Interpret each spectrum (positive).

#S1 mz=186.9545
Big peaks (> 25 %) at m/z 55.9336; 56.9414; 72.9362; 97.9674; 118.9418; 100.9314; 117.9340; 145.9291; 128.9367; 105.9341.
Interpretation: Likely inorganic or metal-containing ion. RT 0.1 min.

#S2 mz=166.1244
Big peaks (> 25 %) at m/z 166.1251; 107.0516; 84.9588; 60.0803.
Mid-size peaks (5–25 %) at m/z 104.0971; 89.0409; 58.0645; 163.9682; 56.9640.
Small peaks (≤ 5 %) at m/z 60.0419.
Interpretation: Mass differences fit C3H9N to 107.0516. RT 0.4 min.

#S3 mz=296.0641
Big peaks (> 25 %) at m/z 104.1062 [C5H14NO+ choline]; 169.9848; 236.9920 [C5H11KO6P+ loss of C3H9N]; 296.0653 [precursor].
Mid-size peaks (5–25 %) at m/z 86.0964 [C5H12N+]; 71.0722; 148.0020.
Small peaks (≤ 5 %) at m/z 237.9939; 180.9043; 56.0482 [C3H6N+].
Interpretation: Likely Glycero-3-phosphocholine, C[N+](C)(C)CCOP(=O)([O-])OCC(O)CO (C8H20NO6P, [M+K]+). RT 0.5 min.
Possible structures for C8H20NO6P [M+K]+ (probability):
- Glycero-3-phosphocholine, C[N+](C)(C)CCOP(=O)([O-])OCC(O)CO, p=0.81
- other, p=0.19

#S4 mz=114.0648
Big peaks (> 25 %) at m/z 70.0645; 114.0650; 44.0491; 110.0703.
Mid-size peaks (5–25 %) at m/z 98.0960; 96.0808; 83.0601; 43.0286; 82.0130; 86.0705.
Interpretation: Ion formula C4H8N3O+; adduct and structure open. A better scan would help confirm this. RT 0.5 min.

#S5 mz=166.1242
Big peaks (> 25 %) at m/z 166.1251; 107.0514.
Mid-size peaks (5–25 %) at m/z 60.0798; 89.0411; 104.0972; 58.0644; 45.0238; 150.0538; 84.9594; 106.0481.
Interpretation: Mass differences fit C3H9N to 107.0514. RT 0.6 min.

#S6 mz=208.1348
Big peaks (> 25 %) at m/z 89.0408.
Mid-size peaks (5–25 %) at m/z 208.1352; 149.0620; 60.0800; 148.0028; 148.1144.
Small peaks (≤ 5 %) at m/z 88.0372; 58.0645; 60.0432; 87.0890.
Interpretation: Ranked ion formulas (unconfirmed): C9H22NO2S+ (score 0.70, explains 58%). If C9H22NO2S+: peaks explained: 149.0620 C6H13O2S+, 148.1144 C7H18NS+, 89.0408 C4H9S+, 60.0800 C3H10N+. Mass differences fit C3H9N to 149.0620. RT 0.6 min.

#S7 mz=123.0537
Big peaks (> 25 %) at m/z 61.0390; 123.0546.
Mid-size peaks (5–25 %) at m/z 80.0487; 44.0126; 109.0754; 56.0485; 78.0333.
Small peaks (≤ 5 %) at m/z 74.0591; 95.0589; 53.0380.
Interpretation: Ion formula C6H7N2O+; adduct and structure open. RT 0.7 min.

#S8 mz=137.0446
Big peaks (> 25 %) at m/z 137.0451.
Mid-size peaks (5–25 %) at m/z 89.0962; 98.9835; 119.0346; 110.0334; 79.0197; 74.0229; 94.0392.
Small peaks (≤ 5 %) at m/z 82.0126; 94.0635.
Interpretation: Ion formula C5H5N4O+; adduct and structure open. RT 0.8 min.

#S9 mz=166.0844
Big peaks (> 25 %) at m/z 120.0800 [C8H10N+ phenylalanine immonium].
Mid-size peaks (5–25 %) at m/z 103.0537 [C8H7+ loss of CH5NO2]; 77.0376 [C6H5+ phenyl]; 84.9595; 104.0964.
Small peaks (≤ 5 %) at m/z 89.0403; 121.0278 [C7H5O2+ loss of C2H7N]; 104.0577.
Interpretation: Likely Phenylalanine, NC(Cc1ccccc1)C(=O)O (C9H11NO2, [M+H]+). Likely class: Carboxylic acids and derivatives. RT 1.3 min.
Possible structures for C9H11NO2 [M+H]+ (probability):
- Phenylalanine, NC(Cc1ccccc1)C(=O)O, p=0.86
- other, p=0.14

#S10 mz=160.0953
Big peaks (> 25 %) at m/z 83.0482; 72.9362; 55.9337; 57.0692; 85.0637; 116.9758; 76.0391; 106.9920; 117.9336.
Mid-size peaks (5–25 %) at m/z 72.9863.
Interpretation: Likely formula C7H13NO3 ([M+H]+, ion C7H14NO3+). Much of the strong signal is not assigned to this ion. RT 3.1 min.

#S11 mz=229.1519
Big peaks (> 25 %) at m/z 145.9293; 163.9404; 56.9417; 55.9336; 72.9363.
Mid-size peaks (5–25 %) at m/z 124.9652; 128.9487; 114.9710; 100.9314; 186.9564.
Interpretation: Likely inorganic or metal-containing ion. RT 3.3 min.

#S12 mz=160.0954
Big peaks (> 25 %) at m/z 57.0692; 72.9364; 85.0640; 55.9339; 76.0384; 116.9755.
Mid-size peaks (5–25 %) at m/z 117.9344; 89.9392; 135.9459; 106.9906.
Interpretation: Likely formula C7H13NO3 ([M+H]+, ion C7H14NO3+). Much of the strong signal is not assigned to this ion. RT 3.3 min.

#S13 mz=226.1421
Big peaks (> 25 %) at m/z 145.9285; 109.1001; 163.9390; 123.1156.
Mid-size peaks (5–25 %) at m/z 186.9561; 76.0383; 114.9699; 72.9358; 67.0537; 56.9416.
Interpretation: Tentative composition C12H20NO3+. This spectrum alone may not be enough to confirm it. Much of the strong signal is not assigned to this ion. RT 4.2 min.

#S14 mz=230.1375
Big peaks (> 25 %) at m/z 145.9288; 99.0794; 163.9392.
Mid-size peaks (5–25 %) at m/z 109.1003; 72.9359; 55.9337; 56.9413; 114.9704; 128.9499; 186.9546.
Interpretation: Ion formula C11H20NO4+; adduct and structure open. Much of the strong signal is not assigned to this ion. RT 4.5 min.

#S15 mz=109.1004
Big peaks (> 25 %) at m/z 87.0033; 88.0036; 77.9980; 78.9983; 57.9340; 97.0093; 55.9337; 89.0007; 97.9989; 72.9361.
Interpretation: Tentative composition C8H13+. This spectrum alone may not be enough to confirm it. Much of the strong signal is not assigned to this ion. RT 4.9 min.

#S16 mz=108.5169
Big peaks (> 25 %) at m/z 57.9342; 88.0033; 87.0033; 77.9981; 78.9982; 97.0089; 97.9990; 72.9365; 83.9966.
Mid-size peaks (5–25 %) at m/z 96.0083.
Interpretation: Likely inorganic or metal-containing ion. A better scan would help confirm this. RT 6.1 min.

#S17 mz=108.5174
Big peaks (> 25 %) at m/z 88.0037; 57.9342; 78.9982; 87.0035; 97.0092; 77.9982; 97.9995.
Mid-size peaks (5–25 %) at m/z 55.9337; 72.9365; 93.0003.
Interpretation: Likely inorganic or metal-containing ion. A better scan would help confirm this. RT 6.1 min.

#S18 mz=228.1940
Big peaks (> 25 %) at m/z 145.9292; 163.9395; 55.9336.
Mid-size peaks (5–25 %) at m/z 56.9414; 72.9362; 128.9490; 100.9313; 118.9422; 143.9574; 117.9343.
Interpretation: Likely inorganic or metal-containing ion. RT 6.5 min.

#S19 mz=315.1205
Big peaks (> 25 %) at m/z 149.0589 [C9H9O2+ loss of C9H10O3]; 105.0326 [C7H5O+].
Mid-size peaks (5–25 %) at m/z 77.0377 [C6H5+]; 150.0623.
Small peaks (≤ 5 %) at m/z 106.0361; 95.0484.
Interpretation: [M+H]+ of C18H18O5; probably Diethylene glycol dibenzoate, O=C(OCCOCCOC(=O)c1ccccc1)c1ccccc1 or a near isomer. RT 7.6 min.
Possible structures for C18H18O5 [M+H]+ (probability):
- Diethylene glycol dibenzoate, O=C(OCCOCCOC(=O)c1ccccc1)c1ccccc1, p=0.42
- other, p=0.58

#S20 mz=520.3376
Big peaks (> 25 %) at m/z 184.0726 [C5H15NO4P+].
Mid-size peaks (5–25 %) at m/z 520.3398 [precursor]; 86.0952 [C5H12N+]; 124.9993 [C2H6O4P+]; 185.0762.
Small peaks (≤ 5 %) at m/z 104.1067; 98.9828.
Interpretation: Probably LPC 18:2, C26H50NO7P, as [M+H]+. RT 8.2 min.

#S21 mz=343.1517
Big peaks (> 25 %) at m/z 105.0327 [C7H5O+]; 163.0747 [C10H11O2+ loss of C10H12O3].
Mid-size peaks (5–25 %) at m/z 164.0784; 77.0381 [C6H5+]; 106.0367.
Small peaks (≤ 5 %) at m/z 165.0793.
Interpretation: [M+H]+ of C20H22O5; probably Di(propylene glycol) dibenzoate, CC(COCC(C)OC(=O)c1ccccc1)OC(=O)c1ccccc1 or a near isomer. RT 8.5 min.
Possible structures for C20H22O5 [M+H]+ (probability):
- Di(propylene glycol) dibenzoate, CC(COCC(C)OC(=O)c1ccccc1)OC(=O)c1ccccc1, p=0.30
- 2-(2-benzoyloxypropoxy)propyl benzoate, CC(COC(=O)c1ccccc1)OCC(C)OC(=O)c1ccccc1, p=0.11
- 3-(3-benzoyloxypropoxy)propyl benzoate, O=C(OCCCOCCCOC(=O)c1ccccc1)c1ccccc1, p=0.10
- 2-(1-benzoyloxypropan-2-yloxy)propyl benzoate, CC(COC(=O)c1ccccc1)OC(C)COC(=O)c1ccccc1, p=0.09
- other, p=0.40

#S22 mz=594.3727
Big peaks (> 25 %) at m/z 184.0726 [C5H15NO4P+]; 594.3783 [precursor].
Mid-size peaks (5–25 %) at m/z 86.0962 [C5H12N+]; 124.9987 [C2H6O4P+].
Small peaks (≤ 5 %) at m/z 185.0740.
Interpretation: Tentatively the lipid PC 21:1;O (C29H56NO9P, [M+H]+). RT 9.1 min.

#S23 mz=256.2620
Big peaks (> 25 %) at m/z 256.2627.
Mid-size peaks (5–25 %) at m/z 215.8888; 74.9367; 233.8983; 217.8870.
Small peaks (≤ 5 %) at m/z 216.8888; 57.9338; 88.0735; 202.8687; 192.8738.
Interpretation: Tentative composition C16H34NO+. RT 9.8 min.

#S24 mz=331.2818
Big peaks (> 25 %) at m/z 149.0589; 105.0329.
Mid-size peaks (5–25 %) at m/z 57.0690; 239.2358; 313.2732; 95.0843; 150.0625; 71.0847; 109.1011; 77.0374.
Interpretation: Ion formula C19H39O4+; adduct and structure open. RT 10.1 min.

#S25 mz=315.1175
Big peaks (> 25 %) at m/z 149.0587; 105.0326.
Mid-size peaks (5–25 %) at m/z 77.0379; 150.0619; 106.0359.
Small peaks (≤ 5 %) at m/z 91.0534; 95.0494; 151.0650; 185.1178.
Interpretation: Unknown. RT 10.4 min.

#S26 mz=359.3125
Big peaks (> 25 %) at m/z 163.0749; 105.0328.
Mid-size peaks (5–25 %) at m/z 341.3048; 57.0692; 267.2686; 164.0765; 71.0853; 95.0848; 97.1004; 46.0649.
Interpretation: Ion formula C21H43O4+; adduct and structure open. RT 10.8 min.

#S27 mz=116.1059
Big peaks (> 25 %) at m/z 60.0436 [C2H6NO+ loss of C4H8]; 58.0645 [C3H8N+ loss of C3H6O].
Mid-size peaks (5–25 %) at m/z 57.0685 [C4H9+ loss of C2H5NO]; 57.9341; 80.9947; 74.9373; 91.0000; 99.0064; 61.0465; 90.0020.
Interpretation: Ion formula C6H14NO+; adduct and structure open. A better scan would help confirm this. RT 10.9 min.

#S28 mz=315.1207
Big peaks (> 25 %) at m/z 149.0586 [C9H9O2+ loss of C9H10O3]; 105.0327 [C7H5O+].
Mid-size peaks (5–25 %) at m/z 77.0379 [C6H5+]; 150.0621; 106.0362.
Small peaks (≤ 5 %) at m/z 91.0529 [C7H7+]; 95.0487; 92.0546.
Interpretation: [M+H]+ of C18H18O5; probably Diethylene glycol dibenzoate, O=C(OCCOCCOC(=O)c1ccccc1)c1ccccc1 or a near isomer. RT 11.0 min.
Possible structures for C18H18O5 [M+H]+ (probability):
- Diethylene glycol dibenzoate, O=C(OCCOCCOC(=O)c1ccccc1)c1ccccc1, p=0.49
- other, p=0.51

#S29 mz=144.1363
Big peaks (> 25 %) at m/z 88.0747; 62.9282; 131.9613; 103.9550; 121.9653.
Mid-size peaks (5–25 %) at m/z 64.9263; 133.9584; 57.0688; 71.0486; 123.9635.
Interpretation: Likely formula C8H17NO ([M+H]+, ion C8H18NO+). Much of the strong signal is not assigned to this ion. RT 11.6 min.

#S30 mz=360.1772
Big peaks (> 25 %) at m/z 163.0743 [C10H11O2+ loss of C10H15NO3]; 105.0326 [C7H5O+].
Mid-size peaks (5–25 %) at m/z 164.0780; 46.0647; 106.0357.
Small peaks (≤ 5 %) at m/z 77.0381; 149.0582; 107.0386.
Interpretation: [M+NH4]+ of C20H22O5; probably Di(propylene glycol) dibenzoate, CC(COCC(C)OC(=O)c1ccccc1)OC(=O)c1ccccc1 or a near isomer. RT 11.7 min.
Possible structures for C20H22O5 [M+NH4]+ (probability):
- Di(propylene glycol) dibenzoate, CC(COCC(C)OC(=O)c1ccccc1)OC(=O)c1ccccc1, p=0.36
- 2-(2-benzoyloxypropoxy)propyl benzoate, CC(COC(=O)c1ccccc1)OCC(C)OC(=O)c1ccccc1, p=0.14
- 2-(1-benzoyloxypropan-2-yloxy)propyl benzoate, CC(COC(=O)c1ccccc1)OC(C)COC(=O)c1ccccc1, p=0.06
- 3-(3-benzoyloxypropoxy)propyl benzoate, O=C(OCCCOCCCOC(=O)c1ccccc1)c1ccccc1, p=0.04
- other, p=0.40

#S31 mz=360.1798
Big peaks (> 25 %) at m/z 163.0747 [C10H11O2+ loss of C10H15NO3]; 105.0325 [C7H5O+].
Mid-size peaks (5–25 %) at m/z 46.0645; 164.0779; 77.0378 [C6H5+].
Small peaks (≤ 5 %) at m/z 106.0361.
Interpretation: [M+NH4]+ of C20H22O5; probably Di(propylene glycol) dibenzoate, CC(COCC(C)OC(=O)c1ccccc1)OC(=O)c1ccccc1 or a near isomer. RT 11.8 min.
Possible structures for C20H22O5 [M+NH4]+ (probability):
- Di(propylene glycol) dibenzoate, CC(COCC(C)OC(=O)c1ccccc1)OC(=O)c1ccccc1, p=0.36
- 2-(2-benzoyloxypropoxy)propyl benzoate, CC(COC(=O)c1ccccc1)OCC(C)OC(=O)c1ccccc1, p=0.14
- 2-(1-benzoyloxypropan-2-yloxy)propyl benzoate, CC(COC(=O)c1ccccc1)OC(C)COC(=O)c1ccccc1, p=0.06
- 3-(3-benzoyloxypropoxy)propyl benzoate, O=C(OCCCOCCCOC(=O)c1ccccc1)c1ccccc1, p=0.04
- other, p=0.40

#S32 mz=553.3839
Big peaks (> 25 %) at m/z 553.3895 [precursor].
Mid-size peaks (5–25 %) at m/z 313.1802.
Small peaks (≤ 5 %) at m/z 551.6326; 550.6307; 314.1826; 337.1034; 551.3568; 263.1949 [C15H28NaO2+].
Interpretation: Tentative composition C30H58NaO5S+. RT 11.8 min.
Possible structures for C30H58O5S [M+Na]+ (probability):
- Didodecyl 3,3'-sulphinylbispropionate, CCCCCCCCCCCCOC(=O)CC[S+]([O-])CCC(=O)OCCCCCCCCCCCC, p=0.37
- other, p=0.63

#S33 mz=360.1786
Big peaks (> 25 %) at m/z 163.0745 [C10H11O2+ loss of C10H15NO3]; 105.0328 [C7H5O+].
Mid-size peaks (5–25 %) at m/z 164.0783; 46.0644; 77.0372 [C6H5+].
Small peaks (≤ 5 %) at m/z 106.0363; 149.0585; 357.1475; 116.0501.
Interpretation: [M+NH4]+ of C20H22O5; probably Di(propylene glycol) dibenzoate, CC(COCC(C)OC(=O)c1ccccc1)OC(=O)c1ccccc1 or a near isomer. Likely class: Benzene and substituted derivatives. RT 12.0 min.
Possible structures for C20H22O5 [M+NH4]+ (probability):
- Di(propylene glycol) dibenzoate, CC(COCC(C)OC(=O)c1ccccc1)OC(=O)c1ccccc1, p=0.36
- 2-(2-benzoyloxypropoxy)propyl benzoate, CC(COC(=O)c1ccccc1)OCC(C)OC(=O)c1ccccc1, p=0.14
- 2-(1-benzoyloxypropan-2-yloxy)propyl benzoate, CC(COC(=O)c1ccccc1)OC(C)COC(=O)c1ccccc1, p=0.06
- 3-(3-benzoyloxypropoxy)propyl benzoate, O=C(OCCCOCCCOC(=O)c1ccccc1)c1ccccc1, p=0.04
- other, p=0.40

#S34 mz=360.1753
Big peaks (> 25 %) at m/z 163.0742 [C10H11O2+ loss of C10H15NO3]; 105.0325 [C7H5O+].
Mid-size peaks (5–25 %) at m/z 164.0769; 46.0648.
Small peaks (≤ 5 %) at m/z 106.0360; 77.0380 [C6H5+]; 357.1447; 149.0613.
Interpretation: [M+NH4]+ of C20H22O5; probably Di(propylene glycol) dibenzoate, CC(COCC(C)OC(=O)c1ccccc1)OC(=O)c1ccccc1 or a near isomer. RT 12.0 min.
Possible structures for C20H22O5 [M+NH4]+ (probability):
- Di(propylene glycol) dibenzoate, CC(COCC(C)OC(=O)c1ccccc1)OC(=O)c1ccccc1, p=0.36
- 2-(2-benzoyloxypropoxy)propyl benzoate, CC(COC(=O)c1ccccc1)OCC(C)OC(=O)c1ccccc1, p=0.14
- 2-(1-benzoyloxypropan-2-yloxy)propyl benzoate, CC(COC(=O)c1ccccc1)OC(C)COC(=O)c1ccccc1, p=0.06
- 3-(3-benzoyloxypropoxy)propyl benzoate, O=C(OCCCOCCCOC(=O)c1ccccc1)c1ccccc1, p=0.04
- other, p=0.40

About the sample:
Organism: Mus musculus
Acquired on: impact II
Run details: method: reversed-phase C18, positive mode, Impact II QTOF
Title: Analysis of dietary 13C6 isotope tracing through untargeted metabolomics - Reversephasepositive part
MassIVE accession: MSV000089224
